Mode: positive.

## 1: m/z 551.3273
282.2799,3; 296.2954,3; 383.1417,12 = C22H24O4P+; 439.2041,53 = C26H32O4P+; 495.2665,100 = C30H40O4P+; 551.3295,7 = precursor
[M+H]+ of C34H47O4P; best candidate, uncertain: bis(2,4-ditert-butylphenyl) phenyl phosphate, CC(C)(C)c1ccc(OP(=O)(Oc2ccccc2)Oc2ccc(C(C)(C)C)cc2C(C)(C)C)c(C(C)(C)C)c1. Estimated probability 0.54. Retention 58.9 min.
Candidates for C34H47O4P [M+H]+, with the chance of each: bis(2,4-ditert-butylphenyl) phenyl phosphate, CC(C)(C)c1ccc(OP(=O)(Oc2ccccc2)Oc2ccc(C(C)(C)C)cc2C(C)(C)C)c(C(C)(C)C)c1 (0.54); not listed (0.46)

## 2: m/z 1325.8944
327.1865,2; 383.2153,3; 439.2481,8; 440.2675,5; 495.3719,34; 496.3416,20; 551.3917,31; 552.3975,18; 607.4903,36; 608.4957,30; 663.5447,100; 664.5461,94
Ion formula probably C84H127O8P2+. Another ion of the same compound would help confirm this. Some main peaks are unassigned, so the spectrum may be mixed. Retention 59.0 min.

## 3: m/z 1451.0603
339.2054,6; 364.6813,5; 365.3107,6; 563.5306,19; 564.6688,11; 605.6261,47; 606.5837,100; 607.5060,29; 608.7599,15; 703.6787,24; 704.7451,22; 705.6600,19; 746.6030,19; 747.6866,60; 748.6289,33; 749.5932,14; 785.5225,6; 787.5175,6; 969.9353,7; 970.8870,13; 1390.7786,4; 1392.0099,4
Ion formula probably C79H154NO17P2+. This scan alone may not settle the call. Some main peaks are unassigned, so the spectrum may be mixed. Retention 59.0 min.

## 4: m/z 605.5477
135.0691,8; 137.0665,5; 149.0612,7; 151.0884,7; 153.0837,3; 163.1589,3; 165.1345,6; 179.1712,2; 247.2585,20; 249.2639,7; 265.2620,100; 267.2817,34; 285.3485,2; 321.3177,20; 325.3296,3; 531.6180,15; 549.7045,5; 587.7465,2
Ion formula C39H73O4+; adduct and structure open. This scan alone may not settle the call. Retention 59.0 min.

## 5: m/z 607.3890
383.1405,2; 439.2038,24 = C26H32O4P+; 495.2663,100 = C30H40O4P+; 551.3289,26 = C34H48O4P+; 607.3916,2 = precursor
Ion C38H56O4P+, likely [M+H]+ of C38H55O4P; structure open. Class: Organic phosphoric acids and derivatives. Estimated probability 0.88. Retention 59.1 min.
Candidates for C38H55O4P [M+H]+, with the chance of each: CC(C)(C)c1ccc(OP(=O)(Oc2ccc(C(C)(C)C)cc2C(C)(C)C)Oc2ccc(C(C)(C)C)cc2C(C)(C)C)cc1 (in silico) (0.16); (2-tert-butylphenyl) bis(2,4-ditert-butylphenyl) phosphate, CC(C)(C)c1ccc(OP(=O)(Oc2ccccc2C(C)(C)C)Oc2ccc(C(C)(C)C)cc2C(C)(C)C)c(C(C)(C)C)c1 (0.04); not listed (0.80)

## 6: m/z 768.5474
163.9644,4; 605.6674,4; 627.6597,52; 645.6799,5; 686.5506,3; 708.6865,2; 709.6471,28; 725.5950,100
Ion formula C41H80NNaO8P+; adduct and structure open. This scan alone may not settle the call. Some main peaks are unassigned, so the spectrum may be mixed. Retention 59.1 min.

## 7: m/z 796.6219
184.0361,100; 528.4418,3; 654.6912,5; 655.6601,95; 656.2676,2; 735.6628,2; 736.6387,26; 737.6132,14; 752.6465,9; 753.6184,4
Ion formula probably C46H87NO7P+. This scan alone may not settle the call. Retention 59.1 min.

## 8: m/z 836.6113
146.9820,100 = C2H5NaO4P+; 184.0735,31; 265.2529,2; 293.2845,3; 467.2536,5 = C23H41NaO6P+; 495.2848,2; 631.5667,55; 653.5482,92; 654.5583,2; 777.5412,22 = C43H79NaO8P+; 836.6207,7 = precursor
Ion C46H88NNaO8P+, likely [M+Na]+ of C46H88NO8P; structure open. Class: Glycerophospholipids. This scan alone may not settle the call. Estimated probability 0.78. Retention 59.3 min.

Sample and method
Organism: Homo sapiens
Acquired on: LTQ Orbitrap Velos
Material: Calu-3 2B4 cells
Method: lipidomics, positive mode
Treatment: MERS-CoV delta16 mutant infection
Time: 12 hours
Title: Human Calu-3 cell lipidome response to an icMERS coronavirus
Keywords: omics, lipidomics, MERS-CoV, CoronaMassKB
